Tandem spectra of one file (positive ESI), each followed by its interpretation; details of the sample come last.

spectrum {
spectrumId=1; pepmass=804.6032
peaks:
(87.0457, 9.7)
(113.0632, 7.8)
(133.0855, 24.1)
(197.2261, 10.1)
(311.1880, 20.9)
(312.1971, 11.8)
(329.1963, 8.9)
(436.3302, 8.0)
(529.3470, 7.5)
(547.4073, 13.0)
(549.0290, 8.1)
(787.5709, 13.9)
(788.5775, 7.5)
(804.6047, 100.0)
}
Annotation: Mass differences fit NH3 to 787.5709. No formula scored well. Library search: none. RT 7.5 min.

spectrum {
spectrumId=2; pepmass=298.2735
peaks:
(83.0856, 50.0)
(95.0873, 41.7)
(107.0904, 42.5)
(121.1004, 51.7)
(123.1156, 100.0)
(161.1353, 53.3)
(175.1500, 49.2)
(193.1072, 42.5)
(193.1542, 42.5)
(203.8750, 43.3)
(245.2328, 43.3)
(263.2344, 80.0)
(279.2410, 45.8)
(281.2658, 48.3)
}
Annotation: Likely formula C18H35NO2 ([M+H]+, ion C18H36NO2+). Some main peaks are unassigned, so the spectrum may be mixed. RT 7.7 min.

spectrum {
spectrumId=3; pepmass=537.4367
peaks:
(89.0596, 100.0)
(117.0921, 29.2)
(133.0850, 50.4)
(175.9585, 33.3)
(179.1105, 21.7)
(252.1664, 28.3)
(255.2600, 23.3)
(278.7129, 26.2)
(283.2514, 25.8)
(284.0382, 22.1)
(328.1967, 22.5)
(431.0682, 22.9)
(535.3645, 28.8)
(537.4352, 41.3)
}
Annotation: Composition C29H61O8+; not identified further. A better scan would help confirm this. Some main peaks are unassigned, so the spectrum may be mixed. RT 7.9 min.

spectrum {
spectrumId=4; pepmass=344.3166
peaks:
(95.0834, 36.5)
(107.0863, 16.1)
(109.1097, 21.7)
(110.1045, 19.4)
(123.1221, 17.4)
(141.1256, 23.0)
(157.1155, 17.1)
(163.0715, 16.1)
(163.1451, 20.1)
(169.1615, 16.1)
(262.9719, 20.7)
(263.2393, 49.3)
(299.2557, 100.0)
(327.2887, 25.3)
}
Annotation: Ion formula probably C20H42NO3+. Some main peaks are unassigned, so the spectrum may be mixed. RT 8.1 min.

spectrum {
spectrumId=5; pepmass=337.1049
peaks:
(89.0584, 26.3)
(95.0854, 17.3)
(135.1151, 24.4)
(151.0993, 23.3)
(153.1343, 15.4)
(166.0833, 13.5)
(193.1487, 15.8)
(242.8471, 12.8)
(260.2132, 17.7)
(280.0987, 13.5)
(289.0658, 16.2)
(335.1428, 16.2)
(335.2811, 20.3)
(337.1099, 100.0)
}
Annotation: Small ions: 95.0854 C7H11+, 89.0584 C4H9O2+. Commonly read as 89.0584 (polyethylene glycol unit), though other structures fit. No formula scored well. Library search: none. RT 8.1 min.

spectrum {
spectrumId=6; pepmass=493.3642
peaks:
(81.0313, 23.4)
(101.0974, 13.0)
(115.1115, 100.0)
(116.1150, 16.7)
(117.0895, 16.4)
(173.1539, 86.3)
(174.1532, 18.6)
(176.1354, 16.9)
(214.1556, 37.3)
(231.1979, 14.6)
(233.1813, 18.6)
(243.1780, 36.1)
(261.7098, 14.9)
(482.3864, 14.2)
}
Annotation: Small ions: 101.0974 C6H13O+. No formula scored well. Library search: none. RT 8.3 min.

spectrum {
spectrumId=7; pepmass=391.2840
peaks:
(101.0596, 14.8) C5H9O2+
(113.1330, 14.3) C8H17+
(114.1354, 14.5)
(121.0292, 21.1) C7H5O2+
(129.0904, 16.0) C7H13O2+
(149.0228, 100.0) C8H5O3+
(149.0634, 19.8)
(150.0294, 16.7)
(151.0016, 12.1)
(151.0280, 13.6)
(167.0334, 47.5) C8H7O4+
(168.0368, 12.3)
(347.7826, 13.1)
(389.2610, 15.7)
}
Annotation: Likely formula C24H38O4 ([M+H]+, ion C24H39O4+). Class: Benzene and substituted derivatives. Confidence 0.90. RT 8.7 min.

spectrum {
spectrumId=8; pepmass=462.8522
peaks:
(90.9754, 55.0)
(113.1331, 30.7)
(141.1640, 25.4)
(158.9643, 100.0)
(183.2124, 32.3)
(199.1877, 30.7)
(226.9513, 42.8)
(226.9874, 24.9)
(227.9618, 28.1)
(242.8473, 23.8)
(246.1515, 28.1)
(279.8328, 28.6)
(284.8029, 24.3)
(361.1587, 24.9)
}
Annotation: Small ions: 141.1640 C10H21+, 113.1331 C8H17+. No formula scored well. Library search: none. RT 9.7 min.

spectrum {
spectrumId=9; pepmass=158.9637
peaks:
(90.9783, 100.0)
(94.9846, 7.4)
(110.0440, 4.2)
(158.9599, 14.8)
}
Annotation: Probably not a sample metabolite as such: salt cluster ion, C2H2O4Na3+. A better scan would help confirm this. Confidence 0.95. RT 9.8 min.

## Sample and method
Organism or sample type: Homo sapiens
Instrument: maXis
Time: week 8
Clinical group: healthy
Method: C18 positive ESI, maXis Q-TOF
Material: skin swab, Armpit
Treatment: personal products resumed
Data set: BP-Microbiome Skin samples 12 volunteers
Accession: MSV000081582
